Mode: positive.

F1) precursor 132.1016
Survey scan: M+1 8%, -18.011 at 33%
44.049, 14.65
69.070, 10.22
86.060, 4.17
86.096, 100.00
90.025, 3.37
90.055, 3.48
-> Likely Leucine, CC(C)CC(N)C(=O)O or a close isomer (C6H13NO2, [M+H]+). Likely class: Carboxylic acids and derivatives. RT = 719 s Energy setting: 50.
Annotated peaks: 86.096 = C5H12N+ (loss of CH2O2); 86.060 = C4H8NO+ (loss of C2H6O); 69.070 = C5H9+ (loss of CH5NO2); 44.049 = C2H6N+ (loss of C4H8O2)
Candidates for C6H13NO2 [M+H]+, with the chance of each: Leucine, CC(C)CC(N)C(=O)O (82%); none of these (18%)

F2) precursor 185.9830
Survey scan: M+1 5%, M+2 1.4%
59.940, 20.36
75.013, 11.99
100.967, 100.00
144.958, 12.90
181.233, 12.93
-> Reads as inorganic or metal-containing ion. RT = 719 s Energy setting: 50.

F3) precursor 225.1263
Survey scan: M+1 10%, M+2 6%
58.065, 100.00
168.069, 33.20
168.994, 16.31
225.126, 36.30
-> C8H21N2O3S+; most likely C8H20N2O3S as [M+H]+. No structure assigned. RT = 719 s Energy setting: 50.
Annotated peaks: 225.126 = precursor; 168.069 = C5H14NO3S+ (loss of C3H7N); 58.065 = C3H8N+

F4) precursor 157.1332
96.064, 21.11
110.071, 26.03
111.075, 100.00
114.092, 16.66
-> Ion formula C8H17N2O+; adduct and structure open. This scan alone may not settle the call. Some main peaks are unassigned, so the spectrum may be mixed. The spectrum may be mixed. RT = 719 s Energy setting: 50.

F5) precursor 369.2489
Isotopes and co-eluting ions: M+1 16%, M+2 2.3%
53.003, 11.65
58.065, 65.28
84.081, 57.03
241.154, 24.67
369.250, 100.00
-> Best ion formula, uncertain: C18H33N4O4+. RT = 719 s Energy setting: 50.
Annotated peaks: 369.250 = precursor; 241.154 = C12H21N2O3+; 84.081 = C5H10N+; 58.065 = C3H8N+; 53.003 = C3HO+

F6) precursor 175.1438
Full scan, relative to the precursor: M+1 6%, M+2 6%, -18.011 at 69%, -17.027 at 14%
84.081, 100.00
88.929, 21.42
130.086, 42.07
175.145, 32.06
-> C8H19N2O2+; most likely C8H18N2O2 as [M+H]+. No structure assigned. RT = 720 s Energy setting: 50.
Annotated peaks: 175.145 = precursor; 130.086 = C6H12NO2+ (loss of C2H7N); 84.081 = C5H10N+ (loss of C3H9NO2)
Candidates for C8H18N2O2 [M+H]+, with the chance of each: N6,N6-Dimethyllysine, CN(C)CCCCC(N)C(=O)O (10%); none of these (90%)

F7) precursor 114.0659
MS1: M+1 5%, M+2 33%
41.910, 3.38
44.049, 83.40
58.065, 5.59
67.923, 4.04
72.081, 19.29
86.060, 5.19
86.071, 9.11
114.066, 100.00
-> Likely Creatinine, CN1CC(=O)NC1=N (C4H7N3O, [M+H]+). Likely class: Carboxylic acids and derivatives. RT = 720 s Energy setting: 50.
Annotated peaks: 114.066 = precursor; 86.071 = C3H8N3+ (loss of CO); 58.065 = C3H8N+ (loss of CN2O); 44.049 = C2H6N+ (loss of C2H2N2O)
Candidates for C4H7N3O [M+H]+, with the chance of each: Creatinine, CN1CC(=O)NC1=N (87%); none of these (13%)

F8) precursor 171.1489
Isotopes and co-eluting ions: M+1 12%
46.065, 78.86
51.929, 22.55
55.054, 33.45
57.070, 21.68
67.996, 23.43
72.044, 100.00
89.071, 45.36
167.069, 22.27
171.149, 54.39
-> Likely 3-Cyclohexyl-1,1-dimethylurea, CN(C)C(=O)NC1CCCCC1 (C9H18N2O, [M+H]+). Likely class: Organic carbonic acids and derivatives. RT = 720 s Energy setting: 50.
Annotated peaks: 171.149 = precursor; 89.071 = C3H9N2O+ (loss of C6H10); 72.044 = C3H6NO+ (loss of C6H13N); 57.070 = C4H9+; 55.054 = C4H7+; 46.065 = C2H8N+
Candidates for C9H18N2O [M+H]+, with the chance of each: 3-Cyclohexyl-1,1-dimethylurea, CN(C)C(=O)NC1CCCCC1 (88%); none of these (12%)

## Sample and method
Sample origin: Homo sapiens (uninfected)
Acquired on: Thermo Orbitrap Exploris 240
Material: red blood cells
Dose: 41 µM
Health: uninfected
Time: 12 h
Sample: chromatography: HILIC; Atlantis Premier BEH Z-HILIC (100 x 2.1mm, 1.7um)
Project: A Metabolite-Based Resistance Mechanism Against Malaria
